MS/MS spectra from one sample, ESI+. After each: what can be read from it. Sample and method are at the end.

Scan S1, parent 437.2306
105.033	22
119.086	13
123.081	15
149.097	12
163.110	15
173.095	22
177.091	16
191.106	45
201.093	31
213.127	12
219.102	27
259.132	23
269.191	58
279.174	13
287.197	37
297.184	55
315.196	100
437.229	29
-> By mass alone: 123.081 C8H11O+. Observed at 6.7 min.

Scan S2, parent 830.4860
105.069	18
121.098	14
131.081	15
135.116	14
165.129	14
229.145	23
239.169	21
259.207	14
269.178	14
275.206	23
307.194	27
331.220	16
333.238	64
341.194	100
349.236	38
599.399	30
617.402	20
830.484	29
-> By mass alone: 131.081 C5H11N2O2+, 105.069 C8H9+. Observed at 6.8 min.

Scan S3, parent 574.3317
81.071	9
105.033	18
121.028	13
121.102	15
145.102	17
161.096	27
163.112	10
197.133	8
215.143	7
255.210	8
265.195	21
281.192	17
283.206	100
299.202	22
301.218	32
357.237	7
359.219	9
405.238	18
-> By mass alone: 163.112 C11H15O+. Observed at 6.8 min.

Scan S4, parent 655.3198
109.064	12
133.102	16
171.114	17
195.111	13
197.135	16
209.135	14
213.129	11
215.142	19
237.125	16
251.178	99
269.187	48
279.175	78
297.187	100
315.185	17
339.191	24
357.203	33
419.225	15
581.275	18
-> Ion formula C35H47N2O10+; adduct and structure open. Another ion of the same compound would help confirm this. Confidence 0.91. Observed at 6.8 min.
Peak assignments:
- m/z 109.064 C7H9O+
- m/z 215.142 C15H19O+
- m/z 237.125 C17H17O+
- m/z 251.178 C19H23+
- m/z 269.187 C14H25N2O3+
- m/z 279.175 C20H23O+
- m/z 315.185 C22H23N2+
- m/z 339.191 C17H27N2O5+
- m/z 419.225 C20H35O9+
- m/z 581.275 C33H41O9+ (C2H6N2O lost)

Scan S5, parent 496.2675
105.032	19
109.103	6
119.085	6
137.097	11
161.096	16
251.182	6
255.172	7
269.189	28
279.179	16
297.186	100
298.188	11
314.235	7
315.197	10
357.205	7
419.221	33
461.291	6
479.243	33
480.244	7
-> Likely formula C29H34O6 ([M+NH4]+, ion C29H38NO6+). Confidence 0.89. Observed at 6.9 min.
Peak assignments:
- m/z 105.032 C7H5O+
- m/z 119.085 C9H11+
- m/z 137.097 C9H13O+
- m/z 161.096 C11H13O+
- m/z 255.172 C18H23O+
- m/z 269.189 C19H25O+
- m/z 279.179 C13H27O6+
- m/z 297.186 C20H25O2+
- m/z 357.205 C22H29O4+
- m/z 419.221 C27H31O4+ (C2H7NO2 lost)
- m/z 479.243 C29H35O6+ (NH3 lost)
Candidates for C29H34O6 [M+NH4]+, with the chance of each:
- CC(=O)OC1C(C)=CC2(OC(=O)c3ccccc3)C(=O)C(C)=CC3C(CCC4(C)OC4C12)C3(C)C: 0.11
- CC(=O)OC1C(C)=CC23C(=O)C(C=C(C)C(OC(=O)c4ccccc4)C12O)C1C(CC3C)C1(C)C: 0.05
- other: 0.84

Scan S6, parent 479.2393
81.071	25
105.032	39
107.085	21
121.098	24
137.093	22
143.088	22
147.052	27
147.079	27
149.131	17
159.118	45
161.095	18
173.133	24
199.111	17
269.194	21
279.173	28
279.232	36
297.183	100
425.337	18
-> Ion formula C29H35O6+; adduct and structure open. A better scan would help confirm this. Observed at 6.9 min.

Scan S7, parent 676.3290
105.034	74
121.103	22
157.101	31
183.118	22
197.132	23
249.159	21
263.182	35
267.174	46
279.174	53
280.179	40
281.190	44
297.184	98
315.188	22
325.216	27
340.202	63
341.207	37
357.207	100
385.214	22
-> By mass alone: 157.101 C12H13+. Observed at 6.9 min.

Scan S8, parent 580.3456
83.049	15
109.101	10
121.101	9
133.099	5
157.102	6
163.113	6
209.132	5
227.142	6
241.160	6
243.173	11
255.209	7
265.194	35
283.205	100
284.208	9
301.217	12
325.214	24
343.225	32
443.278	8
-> Best ion formula, uncertain: C31H50NO9+. Confidence 0.57. Observed at 6.9 min.
Peak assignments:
- m/z 83.049 C5H7O+
- m/z 109.101 C8H13+
- m/z 209.132 C16H17+
- m/z 227.142 C16H19O+
- m/z 243.173 C17H23O+
- m/z 255.209 C19H27+
- m/z 265.194 C20H25+
- m/z 283.205 C20H27O+
- m/z 301.217 C20H29O2+
- m/z 325.214 C22H29O2+
- m/z 343.225 C22H31O3+
- m/z 443.278 C27H39O5+
Candidates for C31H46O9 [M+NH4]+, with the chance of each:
- Yunnanxane, C=C1C(OC(C)=O)CCC2(C)CC(OC(C)=O)C3=C(C)CC(OC(=O)C(C)C(C)O)C(C(OC(C)=O)C12)C3(C)C: 0.20
- other: 0.80

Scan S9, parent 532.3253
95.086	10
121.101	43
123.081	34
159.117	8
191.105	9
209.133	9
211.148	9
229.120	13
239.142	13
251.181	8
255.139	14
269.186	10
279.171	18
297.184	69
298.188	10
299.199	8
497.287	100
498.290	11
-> By mass alone: 123.081 C8H11O+, 95.086 C7H11+. Observed at 7.0 min.

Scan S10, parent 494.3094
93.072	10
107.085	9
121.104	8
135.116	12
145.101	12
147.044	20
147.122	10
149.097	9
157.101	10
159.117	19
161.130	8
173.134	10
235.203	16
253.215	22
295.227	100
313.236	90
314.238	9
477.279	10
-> Best ion formula, uncertain: C27H44NO7+. Confidence 0.57. Observed at 7.0 min.
Peak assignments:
- m/z 107.085 C8H11+
- m/z 147.044 C9H7O2+
- m/z 157.101 C12H13+
- m/z 253.215 C16H29O2+
- m/z 295.227 C18H31O3+
- m/z 313.236 C18H33O4+

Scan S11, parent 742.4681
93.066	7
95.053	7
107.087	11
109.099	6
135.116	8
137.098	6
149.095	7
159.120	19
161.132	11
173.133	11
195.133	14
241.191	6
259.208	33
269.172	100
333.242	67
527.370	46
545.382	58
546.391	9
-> By mass alone: 173.133 C13H17+. Observed at 7.0 min.

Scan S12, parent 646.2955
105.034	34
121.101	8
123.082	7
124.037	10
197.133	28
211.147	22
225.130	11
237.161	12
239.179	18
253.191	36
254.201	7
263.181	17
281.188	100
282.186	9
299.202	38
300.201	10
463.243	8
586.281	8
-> Best ion formula, uncertain: C37H44NO9+. Confidence 0.57. Observed at 7.0 min.
Peak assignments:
- m/z 197.133 C15H17+
- m/z 211.147 C16H19+
- m/z 239.179 C18H23+
- m/z 281.188 C20H25O+
- m/z 463.243 C36H31+
- m/z 586.281 C35H40NO7+ (C2H4O2 lost)

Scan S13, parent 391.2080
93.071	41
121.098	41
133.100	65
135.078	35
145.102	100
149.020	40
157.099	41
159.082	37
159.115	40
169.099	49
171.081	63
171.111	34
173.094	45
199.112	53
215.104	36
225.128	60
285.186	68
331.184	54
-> Best ion formula, uncertain: C22H31O6+. Another ion of the same compound would help confirm this. Much of the strong signal is not assigned to this ion. Observed at 7.1 min.

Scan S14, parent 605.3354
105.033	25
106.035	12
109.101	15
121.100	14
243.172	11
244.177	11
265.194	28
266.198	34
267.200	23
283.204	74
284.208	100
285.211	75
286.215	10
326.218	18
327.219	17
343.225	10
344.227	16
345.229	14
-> By mass alone: 109.101 C8H13+. Observed at 7.1 min.

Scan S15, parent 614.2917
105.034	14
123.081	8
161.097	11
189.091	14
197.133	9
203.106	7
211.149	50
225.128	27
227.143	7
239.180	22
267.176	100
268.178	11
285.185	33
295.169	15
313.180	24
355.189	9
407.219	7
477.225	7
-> Ion formula C33H44NO10+; adduct and structure open. Observed at 7.3 min.

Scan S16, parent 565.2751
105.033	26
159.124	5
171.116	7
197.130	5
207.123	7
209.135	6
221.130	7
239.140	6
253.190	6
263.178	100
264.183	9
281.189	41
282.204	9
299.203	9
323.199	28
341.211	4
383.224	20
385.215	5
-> Likely formula C33H40O8 ([M+H]+, ion C33H41O8+). Confidence 0.77. Observed at 7.4 min.
Peak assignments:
- m/z 105.033 C7H5O+
- m/z 171.116 C13H15+
- m/z 263.178 C20H23+
- m/z 281.189 C20H25O+
- m/z 323.199 C22H27O2+
- m/z 341.211 C22H29O3+
- m/z 385.215 C27H29O2+

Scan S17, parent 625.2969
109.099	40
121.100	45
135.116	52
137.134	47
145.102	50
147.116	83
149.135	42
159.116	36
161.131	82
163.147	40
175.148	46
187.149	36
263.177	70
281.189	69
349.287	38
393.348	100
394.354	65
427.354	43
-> Best ion formula, uncertain: C35H45O10+. Observed at 7.4 min.

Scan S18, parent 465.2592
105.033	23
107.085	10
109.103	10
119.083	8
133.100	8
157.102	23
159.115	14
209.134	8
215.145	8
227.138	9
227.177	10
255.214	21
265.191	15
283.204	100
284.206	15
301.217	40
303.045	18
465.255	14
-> Best ion formula, uncertain: C29H37O5+. Confidence 0.80. Observed at 7.5 min.
Peak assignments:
- m/z 105.033 C7H5O+
- m/z 107.085 C8H11+
- m/z 157.102 C12H13+
- m/z 283.204 C20H27O+

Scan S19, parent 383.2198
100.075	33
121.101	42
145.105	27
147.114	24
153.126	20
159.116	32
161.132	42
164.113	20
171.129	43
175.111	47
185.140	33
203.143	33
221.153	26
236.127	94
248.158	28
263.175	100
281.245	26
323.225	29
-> No confident match or formula. Observed at 7.5 min.

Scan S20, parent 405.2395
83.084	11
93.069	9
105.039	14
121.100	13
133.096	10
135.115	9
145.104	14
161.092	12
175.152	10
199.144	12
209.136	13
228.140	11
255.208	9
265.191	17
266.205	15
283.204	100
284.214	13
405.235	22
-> Best ion formula, uncertain: C27H33O3+. Observed at 7.5 min.

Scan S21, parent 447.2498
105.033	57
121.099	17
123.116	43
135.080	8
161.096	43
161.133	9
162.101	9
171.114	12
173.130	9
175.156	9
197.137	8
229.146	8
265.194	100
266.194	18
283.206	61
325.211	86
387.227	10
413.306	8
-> Best ion formula, uncertain: C29H35O4+. Confidence 0.89. Observed at 7.6 min.
Peak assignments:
- m/z 105.033 C7H5O+
- m/z 123.116 C9H15+
- m/z 135.080 C9H11O+
- m/z 161.096 C11H13O+
- m/z 265.194 C20H25+
- m/z 283.206 C20H27O+

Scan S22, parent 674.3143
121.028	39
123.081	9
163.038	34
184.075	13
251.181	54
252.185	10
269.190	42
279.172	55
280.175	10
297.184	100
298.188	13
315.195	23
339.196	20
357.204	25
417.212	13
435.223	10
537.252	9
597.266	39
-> By mass alone: 123.081 C8H11O+. Observed at 7.6 min.

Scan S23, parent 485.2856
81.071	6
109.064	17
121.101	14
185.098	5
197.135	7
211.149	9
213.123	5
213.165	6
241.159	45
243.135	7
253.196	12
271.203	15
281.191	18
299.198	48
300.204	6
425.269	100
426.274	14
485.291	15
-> Best ion formula, uncertain: C29H41O6+. Confidence 0.63. Observed at 7.7 min.
Peak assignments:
- m/z 109.064 C7H9O+
- m/z 241.159 C17H21O+
- m/z 253.196 C19H25+
- m/z 281.191 C20H25O+
- m/z 425.269 C27H37O4+ (C2H4O2 lost)
- m/z 485.291 precursor

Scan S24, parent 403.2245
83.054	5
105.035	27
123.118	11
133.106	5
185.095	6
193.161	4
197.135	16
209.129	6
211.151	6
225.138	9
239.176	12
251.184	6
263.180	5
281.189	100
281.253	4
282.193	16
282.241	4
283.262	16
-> Best ion formula, uncertain: C27H31O3+. Confidence 0.54. Observed at 7.7 min.
Peak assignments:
- m/z 185.095 C13H13O+
- m/z 263.180 C20H23+
- m/z 281.189 C20H25O+

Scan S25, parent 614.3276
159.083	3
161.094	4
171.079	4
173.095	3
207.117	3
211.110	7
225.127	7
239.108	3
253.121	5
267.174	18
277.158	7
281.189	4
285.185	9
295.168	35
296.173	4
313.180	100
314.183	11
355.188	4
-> Likely formula C34H44O9 ([M+NH4]+, ion C34H48NO9+). Confidence 0.88. Observed at 7.8 min.
Peak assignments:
- m/z 171.079 C12H11O+
- m/z 211.110 C15H15O+
- m/z 225.127 C16H17O+
- m/z 253.121 C17H17O2+
- m/z 267.174 C19H23O+
- m/z 277.158 C20H21O+
- m/z 281.189 C20H25O+
- m/z 285.185 C19H25O2+
- m/z 295.168 C20H23O2+
- m/z 313.180 C20H25O3+
- m/z 355.188 C22H27O4+

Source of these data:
Source given for the study: eudicotyledons
MS platform: Maxis II q-TOF
Preparation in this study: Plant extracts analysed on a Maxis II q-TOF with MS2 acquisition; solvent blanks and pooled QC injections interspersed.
Data set: Various plant parts
